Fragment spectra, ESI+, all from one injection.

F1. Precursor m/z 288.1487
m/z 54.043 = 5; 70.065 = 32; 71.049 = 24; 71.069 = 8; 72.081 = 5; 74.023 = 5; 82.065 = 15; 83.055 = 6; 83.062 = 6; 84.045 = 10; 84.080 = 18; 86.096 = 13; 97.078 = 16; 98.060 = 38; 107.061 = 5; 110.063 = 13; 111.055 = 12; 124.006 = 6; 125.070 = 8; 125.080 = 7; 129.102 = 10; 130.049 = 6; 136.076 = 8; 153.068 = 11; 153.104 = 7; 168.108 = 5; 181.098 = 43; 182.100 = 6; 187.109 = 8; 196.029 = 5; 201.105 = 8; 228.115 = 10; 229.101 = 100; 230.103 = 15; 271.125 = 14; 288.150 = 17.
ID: Ion formula probably C11H22N5O2S+. Confidence 0.58. Elutes at 4.9 min.
Annotated peaks: m/z 288.150 C11H22N5O2S+ (precursor); m/z 229.101 C10H17N2O2S+ (loss of CH5N3); m/z 201.105 C9H17N2OS+ (loss of C2H5N3O); m/z 181.098 C9H13N2O2+; m/z 136.076 C8H10NO+; m/z 129.102 C6H13N2O+; m/z 111.055 C5H7N2O+; m/z 107.061 C6H7N2+; m/z 98.060 C5H8NO+; m/z 86.096 C5H12N+; m/z 84.080 C5H10N+; m/z 84.045 C4H6NO+; m/z 82.065 C5H8N+; m/z 74.023 C2H4NO2+; m/z 72.081 C4H10N+; m/z 71.049 C4H7O+; m/z 70.065 C4H8N+
Chance of each structure for C11H21N5O2S [M+H]+: CSCCC1NC(=O)C(CCCNC(=N)N)NC1=O (in silico), p=0.11; none of these, p=0.89

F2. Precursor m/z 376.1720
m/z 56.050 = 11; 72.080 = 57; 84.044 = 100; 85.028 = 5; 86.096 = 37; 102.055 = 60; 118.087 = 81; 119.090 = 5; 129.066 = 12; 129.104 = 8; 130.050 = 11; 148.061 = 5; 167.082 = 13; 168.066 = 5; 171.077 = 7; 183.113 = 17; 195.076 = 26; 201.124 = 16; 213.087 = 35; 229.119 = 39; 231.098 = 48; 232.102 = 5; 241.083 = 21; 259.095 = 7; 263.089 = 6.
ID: Tentatively Glu-Glu-Val, CC(C)C(NC(=O)C(CCC(=O)O)NC(=O)C(N)CCC(=O)O)C(=O)O or a related isomer (C15H25N3O8, [M+H]+). Likely class: Polypeptides. Confidence 0.57. Elutes at 4.9 min.
Annotated peaks: m/z 231.098 C9H15N2O5+; m/z 229.119 C10H17N2O4+; m/z 213.087 C9H13N2O4+; m/z 201.124 C9H17N2O3+; m/z 195.076 C9H11N2O3+; m/z 183.113 C9H15N2O2+; m/z 171.077 C7H11N2O3+; m/z 168.066 C8H10NO3+; m/z 167.082 C8H11N2O2+; m/z 148.061 C5H10NO4+; m/z 130.050 C5H8NO3+; m/z 129.066 C5H9N2O2+; m/z 118.087 C5H12NO2+; m/z 102.055 C4H8NO2+; m/z 86.096 C5H12N+; m/z 85.028 C4H5O2+; m/z 84.044 C4H6NO+; m/z 72.080 C4H10N+; m/z 56.050 C3H6N+
Chance of each structure for C15H25N3O8 [M+H]+: Glu-Glu-Val, CC(C)C(NC(=O)C(CCC(=O)O)NC(=O)C(N)CCC(=O)O)C(=O)O, p=0.57; none of these, p=0.43

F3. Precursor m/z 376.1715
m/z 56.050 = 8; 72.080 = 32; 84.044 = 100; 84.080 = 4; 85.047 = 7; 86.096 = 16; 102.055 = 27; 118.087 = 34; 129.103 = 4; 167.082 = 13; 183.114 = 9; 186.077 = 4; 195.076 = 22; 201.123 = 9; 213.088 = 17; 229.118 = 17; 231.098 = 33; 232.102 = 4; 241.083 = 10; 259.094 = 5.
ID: Tentatively Glu-Glu-Val, CC(C)C(NC(=O)C(CCC(=O)O)NC(=O)C(N)CCC(=O)O)C(=O)O or a related isomer (C15H25N3O8, [M+H]+). Likely class: Polypeptides. Confidence 0.57. Elutes at 4.9 min.
Annotated peaks: m/z 259.094 C10H15N2O6+; m/z 241.083 C10H13N2O5+; m/z 231.098 C9H15N2O5+; m/z 229.118 C10H17N2O4+; m/z 213.088 C9H13N2O4+; m/z 201.123 C9H17N2O3+; m/z 195.076 C9H11N2O3+; m/z 186.077 C8H12NO4+; m/z 183.114 C9H15N2O2+; m/z 167.082 C8H11N2O2+; m/z 129.103 C6H13N2O+; m/z 118.087 C5H12NO2+; m/z 102.055 C4H8NO2+; m/z 86.096 C5H12N+; m/z 84.080 C5H10N+; m/z 84.044 C4H6NO+; m/z 72.080 C4H10N+; m/z 56.050 C3H6N+
Chance of each structure for C15H25N3O8 [M+H]+: Glu-Glu-Val, CC(C)C(NC(=O)C(CCC(=O)O)NC(=O)C(N)CCC(=O)O)C(=O)O, p=0.57; none of these, p=0.43

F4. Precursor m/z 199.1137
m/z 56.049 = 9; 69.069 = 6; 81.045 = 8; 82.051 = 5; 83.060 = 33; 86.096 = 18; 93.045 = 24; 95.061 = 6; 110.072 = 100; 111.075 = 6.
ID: Low-mass fragments fit 69.069 C5H9+. No confident formula. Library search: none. Elutes at 4.9 min.

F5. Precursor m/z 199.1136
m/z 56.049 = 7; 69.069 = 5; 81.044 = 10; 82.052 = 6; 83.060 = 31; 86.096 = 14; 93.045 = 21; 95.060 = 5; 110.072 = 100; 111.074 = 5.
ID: Low-mass fragments fit 69.069 C5H9+. No confident formula. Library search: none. Elutes at 4.9 min.

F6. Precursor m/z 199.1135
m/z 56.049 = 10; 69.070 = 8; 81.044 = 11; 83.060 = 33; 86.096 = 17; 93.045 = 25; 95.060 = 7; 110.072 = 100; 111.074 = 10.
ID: Low-mass fragments fit 69.070 C5H9+. No confident formula. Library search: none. Elutes at 5.0 min.

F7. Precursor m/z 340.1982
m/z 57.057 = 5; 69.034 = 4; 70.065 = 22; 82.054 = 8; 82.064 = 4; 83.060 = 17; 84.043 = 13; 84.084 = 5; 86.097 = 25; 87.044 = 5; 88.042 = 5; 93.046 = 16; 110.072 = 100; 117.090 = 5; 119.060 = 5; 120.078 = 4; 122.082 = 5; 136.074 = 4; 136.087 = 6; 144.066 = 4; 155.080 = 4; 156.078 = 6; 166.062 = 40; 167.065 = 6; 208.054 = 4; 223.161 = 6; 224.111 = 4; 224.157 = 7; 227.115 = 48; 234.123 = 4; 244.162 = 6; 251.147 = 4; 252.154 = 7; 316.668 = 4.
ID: Ion C15H26N5O4+, likely [M+H]+ of C15H25N5O4; structure open. Confidence 0.80. Elutes at 5.0 min.
Annotated peaks: m/z 227.115 C9H15N4O3+; m/z 166.062 C7H8N3O2+; m/z 156.078 C6H10N3O2+; m/z 144.066 C6H10NO3+; m/z 136.087 C7H10N3+; m/z 122.082 C4H12NO3+; m/z 119.060 C7H7N2+; m/z 110.072 C5H8N3+; m/z 87.044 C4H7O2+; m/z 86.097 C5H12N+; m/z 83.060 C4H7N2+; m/z 82.064 C5H8N+; m/z 70.065 C4H8N+; m/z 69.034 C4H5O+
Chance of each structure for C15H25N5O4 [M+H]+: CC(C)CC(N)C(=O)NC(Cc1cnc[nH]1)C(=O)NC(C)C(=O)O, p=0.05; CCC(C)C(NC(=O)C(N)Cc1cnc[nH]1)C(=O)NC(C)C(=O)O, p=0.05; CCC(C)C(N)C(=O)NC(Cc1cnc[nH]1)C(=O)NC(C)C(=O)O, p=0.05; CC(C)CC(NC(=O)C(N)Cc1cnc[nH]1)C(=O)NC(C)C(=O)O, p=0.04; none of these, p=0.81

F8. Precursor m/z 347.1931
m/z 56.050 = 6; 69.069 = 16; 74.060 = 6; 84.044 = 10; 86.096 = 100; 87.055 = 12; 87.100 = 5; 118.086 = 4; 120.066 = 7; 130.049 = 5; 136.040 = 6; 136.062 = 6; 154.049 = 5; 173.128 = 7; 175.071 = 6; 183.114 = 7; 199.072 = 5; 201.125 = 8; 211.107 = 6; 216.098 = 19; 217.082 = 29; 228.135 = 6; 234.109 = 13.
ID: Tentatively Ile-Asn-Thr, CCC(C)C(N)C(=O)NC(CC(N)=O)C(=O)NC(C(=O)O)C(C)O or a related isomer (C14H26N4O6, [M+H]+). Likely class: Polypeptides. Confidence 0.52. Elutes at 5.0 min.
Annotated peaks: m/z 234.109 C8H16N3O5+; m/z 228.135 C10H18N3O3+; m/z 217.082 C8H13N2O5+; m/z 216.098 C8H14N3O4+; m/z 211.107 C10H15N2O3+; m/z 199.072 C8H11N2O4+; m/z 175.071 C6H11N2O4+; m/z 173.128 C8H17N2O2+; m/z 154.049 C7H8NO3+; m/z 136.040 C7H6NO2+; m/z 120.066 C4H10NO3+; m/z 118.086 C5H12NO2+; m/z 87.055 C3H7N2O+; m/z 86.096 C5H12N+; m/z 84.044 C4H6NO+; m/z 74.060 C3H8NO+; m/z 69.069 C5H9+; m/z 56.050 C3H6N+
Chance of each structure for C14H26N4O6 [M+H]+: Ile-Asn-Thr, CCC(C)C(N)C(=O)NC(CC(N)=O)C(=O)NC(C(=O)O)C(C)O, p=0.42; Leu-Asn-Thr, CC(C)CC(N)C(=O)NC(CC(N)=O)C(=O)NC(C(=O)O)C(C)O, p=0.07; none of these, p=0.51

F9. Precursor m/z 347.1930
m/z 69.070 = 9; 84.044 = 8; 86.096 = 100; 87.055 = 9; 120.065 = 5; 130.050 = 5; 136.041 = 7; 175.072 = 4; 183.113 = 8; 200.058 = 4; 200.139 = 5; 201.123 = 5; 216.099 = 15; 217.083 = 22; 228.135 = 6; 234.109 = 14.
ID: Tentatively Ile-Asn-Thr, CCC(C)C(N)C(=O)NC(CC(N)=O)C(=O)NC(C(=O)O)C(C)O or a related isomer (C14H26N4O6, [M+H]+). Likely class: Polypeptides. Confidence 0.52. Elutes at 5.0 min.
Annotated peaks: m/z 234.109 C8H16N3O5+; m/z 228.135 C10H18N3O3+; m/z 217.083 C8H13N2O5+; m/z 216.099 C8H14N3O4+; m/z 201.123 C9H17N2O3+; m/z 200.139 C9H18N3O2+; m/z 183.113 C9H15N2O2+; m/z 175.072 C6H11N2O4+; m/z 130.050 C5H8NO3+; m/z 120.065 C4H10NO3+; m/z 87.055 C3H7N2O+; m/z 86.096 C5H12N+; m/z 84.044 C4H6NO+; m/z 69.070 C5H9+
Chance of each structure for C14H26N4O6 [M+H]+: Ile-Asn-Thr, CCC(C)C(N)C(=O)NC(CC(N)=O)C(=O)NC(C(=O)O)C(C)O, p=0.42; Leu-Asn-Thr, CC(C)CC(N)C(=O)NC(CC(N)=O)C(=O)NC(C(=O)O)C(C)O, p=0.07; none of these, p=0.51

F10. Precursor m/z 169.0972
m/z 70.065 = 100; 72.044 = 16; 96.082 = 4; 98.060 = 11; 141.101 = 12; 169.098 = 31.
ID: [M+H]+ of C8H12N2O2, probably Cyclo(-Ala-Pro), CC1N=C(O)C2CCCN2C1=O. Likely class: Carboxylic acids and derivatives. Confidence 0.71. Elutes at 5.0 min.
Annotated peaks: m/z 169.098 C8H13N2O2+ (precursor); m/z 98.060 C5H8NO+ (loss of C3H5NO); m/z 96.082 C6H10N+ (loss of C2H3NO2); m/z 72.044 C3H6NO+ (loss of C5H7NO); m/z 70.065 C4H8N+ pyrrolinium (proline/pyrrolidine immonium)
Chance of each structure for C8H12N2O2 [M+H]+: Cyclo(-Ala-Pro), CC1N=C(O)C2CCCN2C1=O, p=0.71; none of these, p=0.29

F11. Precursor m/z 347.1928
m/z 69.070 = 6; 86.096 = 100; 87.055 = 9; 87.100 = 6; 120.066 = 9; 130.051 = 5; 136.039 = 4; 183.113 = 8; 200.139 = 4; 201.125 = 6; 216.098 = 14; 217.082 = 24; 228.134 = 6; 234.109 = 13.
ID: Tentatively Ile-Asn-Thr, CCC(C)C(N)C(=O)NC(CC(N)=O)C(=O)NC(C(=O)O)C(C)O or a related isomer (C14H26N4O6, [M+H]+). Likely class: Polypeptides. Confidence 0.52. Elutes at 5.0 min.
Annotated peaks: m/z 234.109 C8H16N3O5+; m/z 228.134 C10H18N3O3+; m/z 217.082 C8H13N2O5+; m/z 216.098 C8H14N3O4+; m/z 200.139 C9H18N3O2+; m/z 183.113 C9H15N2O2+; m/z 136.039 C7H6NO2+; m/z 130.051 C5H8NO3+; m/z 120.066 C4H10NO3+; m/z 87.055 C3H7N2O+; m/z 86.096 C5H12N+; m/z 69.070 C5H9+
Chance of each structure for C14H26N4O6 [M+H]+: Ile-Asn-Thr, CCC(C)C(N)C(=O)NC(CC(N)=O)C(=O)NC(C(=O)O)C(C)O, p=0.42; Leu-Asn-Thr, CC(C)CC(N)C(=O)NC(CC(N)=O)C(=O)NC(C(=O)O)C(C)O, p=0.07; none of these, p=0.51

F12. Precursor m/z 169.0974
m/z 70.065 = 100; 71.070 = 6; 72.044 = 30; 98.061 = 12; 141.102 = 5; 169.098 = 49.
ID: Tentatively Cyclo(-Ala-Pro), CC1N=C(O)C2CCCN2C1=O (C8H12N2O2, [M+H]+). Likely class: Carboxylic acids and derivatives. Confidence 0.70. Elutes at 5.0 min.
Annotated peaks: m/z 169.098 C8H13N2O2+ (precursor); m/z 141.102 C7H13N2O+ (loss of CO); m/z 98.061 C5H8NO+ (loss of C3H5NO); m/z 72.044 C3H6NO+ (loss of C5H7NO); m/z 70.065 C4H8N+ (loss of C4H5NO2)
Chance of each structure for C8H12N2O2 [M+H]+: Cyclo(-Ala-Pro), CC1N=C(O)C2CCCN2C1=O, p=0.70; none of these, p=0.30

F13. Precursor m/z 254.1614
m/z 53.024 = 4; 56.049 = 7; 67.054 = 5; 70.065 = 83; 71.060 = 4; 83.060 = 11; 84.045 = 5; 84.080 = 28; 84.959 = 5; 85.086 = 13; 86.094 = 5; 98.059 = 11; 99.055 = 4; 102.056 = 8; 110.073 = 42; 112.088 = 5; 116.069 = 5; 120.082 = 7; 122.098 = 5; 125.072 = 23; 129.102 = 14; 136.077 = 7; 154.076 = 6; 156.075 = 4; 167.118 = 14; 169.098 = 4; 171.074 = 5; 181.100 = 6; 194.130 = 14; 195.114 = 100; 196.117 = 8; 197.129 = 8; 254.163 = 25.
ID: Ion C11H20N5O2+, likely [M+H]+ of C11H19N5O2; structure open. A better scan would help confirm this. Confidence 0.70. Elutes at 5.0 min.
Annotated peaks: m/z 254.163 C11H20N5O2+ (precursor); m/z 197.129 C10H17N2O2+ (loss of CH3N3); m/z 195.114 C10H15N2O2+ (loss of CH5N3); m/z 169.098 C8H13N2O2+ (loss of C3H7N3); m/z 167.118 C9H15N2O+ (loss of C2H5N3O); m/z 136.077 C8H10NO+; m/z 129.102 C6H13N2O+; m/z 125.072 C6H9N2O+; m/z 120.082 C8H10N+; m/z 112.088 C5H10N3+; m/z 99.055 C4H7N2O+; m/z 98.059 C5H8NO+; m/z 84.080 C5H10N+; m/z 84.045 C4H6NO+; m/z 83.060 C4H7N2+; m/z 71.060 C3H7N2+; m/z 70.065 C4H8N+; m/z 67.054 C5H7+; m/z 56.049 C3H6N+
Chance of each structure for C11H19N5O2 [M+H]+: Verpacamide A, NC(N)=NCCCC1NC(=O)C2CCCN2C1=O, p=0.31; none of these, p=0.69

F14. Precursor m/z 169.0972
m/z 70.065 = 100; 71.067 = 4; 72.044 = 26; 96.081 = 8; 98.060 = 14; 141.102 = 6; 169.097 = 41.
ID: [M+H]+ of C8H12N2O2, probably Cyclo(-Ala-Pro), CC1N=C(O)C2CCCN2C1=O. Likely class: Carboxylic acids and derivatives. Confidence 0.70. Elutes at 5.0 min.
Annotated peaks: m/z 169.097 C8H13N2O2+ (precursor); m/z 141.102 C7H13N2O+ (loss of CO); m/z 98.060 C5H8NO+ (loss of C3H5NO); m/z 96.081 C6H10N+ (loss of C2H3NO2); m/z 72.044 C3H6NO+ (loss of C5H7NO); m/z 70.065 C4H8N+ pyrrolinium (proline/pyrrolidine immonium)
Chance of each structure for C8H12N2O2 [M+H]+: Cyclo(-Ala-Pro), CC1N=C(O)C2CCCN2C1=O, p=0.70; none of these, p=0.30

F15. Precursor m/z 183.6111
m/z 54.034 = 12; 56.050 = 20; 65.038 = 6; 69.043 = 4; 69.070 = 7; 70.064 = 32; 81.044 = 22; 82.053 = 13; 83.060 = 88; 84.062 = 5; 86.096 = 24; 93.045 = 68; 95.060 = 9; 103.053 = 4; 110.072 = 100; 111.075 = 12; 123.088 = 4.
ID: No confident formula. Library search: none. Elutes at 5.0 min.

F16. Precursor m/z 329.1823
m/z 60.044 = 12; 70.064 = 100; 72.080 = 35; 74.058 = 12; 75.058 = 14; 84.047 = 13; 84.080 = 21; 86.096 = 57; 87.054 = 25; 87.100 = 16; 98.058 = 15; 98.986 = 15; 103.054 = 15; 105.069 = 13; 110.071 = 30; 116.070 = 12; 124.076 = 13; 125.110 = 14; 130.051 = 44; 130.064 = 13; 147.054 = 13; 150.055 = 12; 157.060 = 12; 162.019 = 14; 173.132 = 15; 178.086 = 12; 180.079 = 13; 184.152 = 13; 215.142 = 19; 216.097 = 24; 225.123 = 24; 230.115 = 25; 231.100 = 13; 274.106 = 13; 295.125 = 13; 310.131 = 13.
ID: Ion formula probably C14H25N4O5+. A better scan would help confirm this. Confidence 0.73. Elutes at 5.0 min.
Annotated peaks: m/z 230.115 C9H16N3O4+ (loss of C5H9NO); m/z 225.123 C11H17N2O3+; m/z 215.142 C13H17N3+•; m/z 180.079 C10H12O3+•; m/z 178.086 C10H12NO2+; m/z 150.055 C8H8NO2+; m/z 124.076 C7H10NO+; m/z 110.071 C5H8N3+; m/z 105.069 C8H9+; m/z 103.054 C8H7+; m/z 86.096 C5H12N+; m/z 72.080 C4H10N+; m/z 70.064 C4H8N+; m/z 60.044 C2H6NO+
Chance of each structure for C14H24N4O5 [M+H]+: Asn-Pro-Val, CC(C)C(NC(=O)C1CCCN1C(=O)C(N)CC(N)=O)C(=O)O, p=0.09; CC(C)C(N)C(=O)N1CCCC1C(=O)NCC(=O)NCC(=O)O, p=0.07; CC(C)C(N)C(=O)NCC(=O)N1CCCC1C(=O)NCC(=O)O, p=0.03; none of these, p=0.81

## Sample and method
Organism: Pseudomonas aeruginosa
MS platform: timsTOF Pro
Time: grown to OD600 about 2
Material: bacterial cell pellet
Medium: LB medium
Strain: isolate ESP027
Extract: methanol
Method: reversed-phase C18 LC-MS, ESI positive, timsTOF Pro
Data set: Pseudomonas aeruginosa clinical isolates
